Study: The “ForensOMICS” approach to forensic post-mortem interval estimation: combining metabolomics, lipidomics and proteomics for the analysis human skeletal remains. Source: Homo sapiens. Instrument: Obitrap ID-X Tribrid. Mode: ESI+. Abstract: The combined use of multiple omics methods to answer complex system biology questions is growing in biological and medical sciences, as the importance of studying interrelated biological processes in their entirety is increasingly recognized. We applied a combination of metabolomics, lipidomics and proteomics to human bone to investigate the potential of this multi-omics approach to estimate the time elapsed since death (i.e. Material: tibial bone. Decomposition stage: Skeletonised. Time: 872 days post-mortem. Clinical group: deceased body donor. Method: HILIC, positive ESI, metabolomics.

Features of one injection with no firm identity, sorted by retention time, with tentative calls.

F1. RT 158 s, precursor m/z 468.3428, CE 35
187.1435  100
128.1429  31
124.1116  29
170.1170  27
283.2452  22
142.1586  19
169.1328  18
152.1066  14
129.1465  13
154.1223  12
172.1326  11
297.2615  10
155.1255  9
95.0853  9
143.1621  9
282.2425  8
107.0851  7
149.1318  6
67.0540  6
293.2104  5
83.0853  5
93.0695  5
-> Tentative formulas, best first: C25H46N3O5+ 0.10. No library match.

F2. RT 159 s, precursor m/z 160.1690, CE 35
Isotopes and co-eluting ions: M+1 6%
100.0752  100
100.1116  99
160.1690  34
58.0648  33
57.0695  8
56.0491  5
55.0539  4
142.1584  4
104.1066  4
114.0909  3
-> Ion C9H22NO+, likely [M+H]+ of C9H21NO; structure open. (p = 0.94).
Peak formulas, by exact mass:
- 55.0539 C4H7+
- 56.0491 C3H6N+
- 57.0695 C4H9+
- 58.0648 C3H8N+
- 100.1116 C6H14N+ loss of C3H8O
- 160.1690 C9H22NO+ precursor
Ranked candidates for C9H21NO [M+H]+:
- 4-[butyl(methyl)amino]butan-2-ol, CCCCN(C)CCC(C)O (in silico) (15%)
- other (85%)

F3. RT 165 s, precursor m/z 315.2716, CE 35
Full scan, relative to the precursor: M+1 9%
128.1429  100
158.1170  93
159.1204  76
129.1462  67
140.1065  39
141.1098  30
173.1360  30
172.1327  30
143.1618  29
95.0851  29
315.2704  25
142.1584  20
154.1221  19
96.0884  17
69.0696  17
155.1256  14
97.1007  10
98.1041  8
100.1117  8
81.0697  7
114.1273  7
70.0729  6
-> Ion formula C18H36NO3+; adduct and structure open. What was isolated is the M+1 isotope of that ion. (p = 0.97)

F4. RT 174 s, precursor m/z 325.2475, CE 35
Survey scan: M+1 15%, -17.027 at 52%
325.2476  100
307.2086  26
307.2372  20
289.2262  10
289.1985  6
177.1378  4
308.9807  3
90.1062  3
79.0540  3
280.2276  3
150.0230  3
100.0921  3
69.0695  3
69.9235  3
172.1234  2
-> Ion formula C18H33N2O3+; adduct and structure open.

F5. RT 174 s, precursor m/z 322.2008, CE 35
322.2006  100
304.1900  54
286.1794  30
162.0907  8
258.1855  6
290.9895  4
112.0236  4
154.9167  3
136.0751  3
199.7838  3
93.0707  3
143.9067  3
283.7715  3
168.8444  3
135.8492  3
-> Mass differences fit H2O to 304.1900, 2 H2O to 286.1794, CH2O2 + H2O to 258.1855. Tentative formulas, best first: C18H28NO4+ 0.91. The first would be C18H27NO4 as [M+H]+. Under C18H28NO4+: fragments: 304.1900 C18H26NO3+, 286.1794 C18H24NO2+, 162.0907 C10H12NO+, 136.0751 C8H10NO+. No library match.

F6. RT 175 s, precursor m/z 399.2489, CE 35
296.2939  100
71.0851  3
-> Tentative formulas, best first: C21H39N2OS2+ 0.30. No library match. The spectrum may be mixed.

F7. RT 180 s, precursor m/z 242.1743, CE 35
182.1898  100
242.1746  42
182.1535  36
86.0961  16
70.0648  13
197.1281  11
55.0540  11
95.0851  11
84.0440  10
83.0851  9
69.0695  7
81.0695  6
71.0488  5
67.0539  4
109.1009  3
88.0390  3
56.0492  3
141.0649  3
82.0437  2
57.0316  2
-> Ion formula probably C13H24NO3+. (p = 0.81) The spectrum may be mixed.
Peak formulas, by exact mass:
- 55.0540 C4H7+
- 67.0539 C5H7+
- 69.0695 C5H9+
- 70.0648 C4H8N+
- 71.0488 C4H7O+
- 81.0695 C6H9+
- 83.0851 C6H11+
- 84.0440 C4H6NO+
- 86.0961 C5H12N+
- 95.0851 C7H11+
- 182.1535 C11H20NO+ loss of C2H4O2
- 242.1746 C13H24NO3+ precursor

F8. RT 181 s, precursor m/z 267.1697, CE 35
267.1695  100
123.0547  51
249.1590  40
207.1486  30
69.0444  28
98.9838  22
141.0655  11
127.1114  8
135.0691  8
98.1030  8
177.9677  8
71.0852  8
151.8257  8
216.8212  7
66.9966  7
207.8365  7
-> Ion formula probably C14H23N2O3+. (p = 0.81) The spectrum may be mixed.
Peak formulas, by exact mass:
- 69.0444 C3H5N2+
- 71.0852 C5H11+
- 123.0547 C6H7N2O+
- 127.1114 C8H15O+
- 141.0655 C6H9N2O2+
- 207.1486 C12H19N2O+ loss of C2H4O2
- 249.1590 C14H21N2O2+ loss of H2O
- 267.1695 C14H23N2O3+ precursor

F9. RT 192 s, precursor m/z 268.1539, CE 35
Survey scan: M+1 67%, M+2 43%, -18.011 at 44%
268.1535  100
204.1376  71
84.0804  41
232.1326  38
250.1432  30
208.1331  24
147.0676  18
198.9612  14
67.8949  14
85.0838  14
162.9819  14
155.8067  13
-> Mass differences fit H2O to 250.1432, 2 H2O to 232.1326, C2H4O2 to 208.1331, CH2O2 + H2O to 204.1376. Formula: undetermined. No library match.

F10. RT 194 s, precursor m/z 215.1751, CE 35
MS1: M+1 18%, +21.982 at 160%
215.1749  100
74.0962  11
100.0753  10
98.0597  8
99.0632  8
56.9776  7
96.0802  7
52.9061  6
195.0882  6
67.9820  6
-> Ion formula probably C11H23N2O2+. (p = 0.51).
Peak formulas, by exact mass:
- 74.0962 C4H12N+
- 96.0802 C6H10N+
- 98.0597 C5H8NO+
- 100.0753 C5H10NO+
- 215.1749 C11H23N2O2+ precursor

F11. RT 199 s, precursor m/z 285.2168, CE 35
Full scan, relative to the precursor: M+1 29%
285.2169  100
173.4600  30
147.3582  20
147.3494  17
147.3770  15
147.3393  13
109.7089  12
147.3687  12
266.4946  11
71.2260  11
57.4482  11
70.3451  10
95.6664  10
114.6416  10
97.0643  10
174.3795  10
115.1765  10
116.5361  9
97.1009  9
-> Ion formula probably C15H29N2O3+. This scan alone may not settle the call. Much of the strong signal is not assigned to this ion.

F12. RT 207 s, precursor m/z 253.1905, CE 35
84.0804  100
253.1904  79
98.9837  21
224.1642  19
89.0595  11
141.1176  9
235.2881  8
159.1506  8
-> Ion formula probably C14H25N2O2+. (p = 0.73).
Peak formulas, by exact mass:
- 84.0804 C5H10N+
- 224.1642 C13H22NO2+ loss of CH3N
- 253.1904 C14H25N2O2+ precursor

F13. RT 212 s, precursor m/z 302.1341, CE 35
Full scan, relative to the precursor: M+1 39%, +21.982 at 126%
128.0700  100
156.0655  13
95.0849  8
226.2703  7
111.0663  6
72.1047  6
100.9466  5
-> Formula: undetermined. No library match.

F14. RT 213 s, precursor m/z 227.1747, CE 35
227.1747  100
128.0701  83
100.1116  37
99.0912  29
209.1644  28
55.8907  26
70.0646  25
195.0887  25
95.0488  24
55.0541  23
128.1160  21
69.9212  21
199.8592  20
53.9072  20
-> Ion formula probably C12H23N2O2+. (p = 0.90).
Peak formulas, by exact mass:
- 55.0541 C4H7+
- 70.0646 C4H8N+
- 95.0488 C6H7O+
- 99.0912 C5H11N2+
- 100.1116 C6H14N+
- 128.0701 C6H10NO2+ loss of C6H13N
- 209.1644 C12H21N2O+ loss of H2O
- 227.1747 C12H23N2O2+ precursor

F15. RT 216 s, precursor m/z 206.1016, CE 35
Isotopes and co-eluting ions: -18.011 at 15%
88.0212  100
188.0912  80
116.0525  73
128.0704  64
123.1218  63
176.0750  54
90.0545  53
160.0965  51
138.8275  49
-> Ion C8H16NO5+, likely [M+H]+ of C8H15NO5; structure open. Much of the strong signal is not assigned to this ion.

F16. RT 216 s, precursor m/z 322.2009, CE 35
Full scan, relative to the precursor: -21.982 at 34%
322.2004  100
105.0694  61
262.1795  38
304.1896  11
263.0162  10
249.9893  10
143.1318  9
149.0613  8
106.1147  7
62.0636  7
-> Mass differences fit H2O to 304.1896, C2H4O2 to 262.1795. Formula: undetermined. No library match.

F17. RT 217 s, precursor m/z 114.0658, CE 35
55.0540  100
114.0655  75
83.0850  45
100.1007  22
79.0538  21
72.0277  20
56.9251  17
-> Ion formula probably C4H8N3O+. The spectrum may be mixed.

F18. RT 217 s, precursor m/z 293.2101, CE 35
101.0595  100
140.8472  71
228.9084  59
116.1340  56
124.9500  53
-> Ion formula probably C18H29O3+. Much of the strong signal is not assigned to this ion.

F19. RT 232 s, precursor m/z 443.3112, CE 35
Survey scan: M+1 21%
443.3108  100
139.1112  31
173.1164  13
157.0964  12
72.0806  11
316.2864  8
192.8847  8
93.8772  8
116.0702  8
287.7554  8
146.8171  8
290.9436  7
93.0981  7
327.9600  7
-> Tentative formulas, best first: C23H43N2O6+ 0.33. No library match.

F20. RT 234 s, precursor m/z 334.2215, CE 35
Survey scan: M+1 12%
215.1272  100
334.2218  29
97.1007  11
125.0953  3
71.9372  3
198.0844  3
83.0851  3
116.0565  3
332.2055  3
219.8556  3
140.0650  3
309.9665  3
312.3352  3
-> Tentative formulas, best first: C16H32NO6+ 0.81. Under C16H32NO6+: fragment formulas: 215.1272 C11H19O4+, 97.1007 C7H13+. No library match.

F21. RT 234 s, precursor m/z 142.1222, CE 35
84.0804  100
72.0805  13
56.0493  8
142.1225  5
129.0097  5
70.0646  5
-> [M+H]+ of C8H15NO; best candidate, uncertain: Pelletierine, CC(=O)CC1CCCCN1. (p = 0.69).
Peak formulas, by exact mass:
- 56.0493 C3H6N+ loss of C5H10O
- 70.0646 C4H8N+ loss of C4H8O
- 72.0805 C4H10N+ loss of C4H6O
- 84.0804 C5H10N+ loss of C3H6O
- 142.1225 C8H16NO+ precursor
Ranked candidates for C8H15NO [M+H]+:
- Pelletierine, CC(=O)CC1CCCCN1 (69%)
- other (31%)

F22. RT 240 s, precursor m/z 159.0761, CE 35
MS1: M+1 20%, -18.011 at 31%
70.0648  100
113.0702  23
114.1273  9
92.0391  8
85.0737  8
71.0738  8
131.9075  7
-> Mass differences fit CH2O2 to 113.0702. Formula: undetermined. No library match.
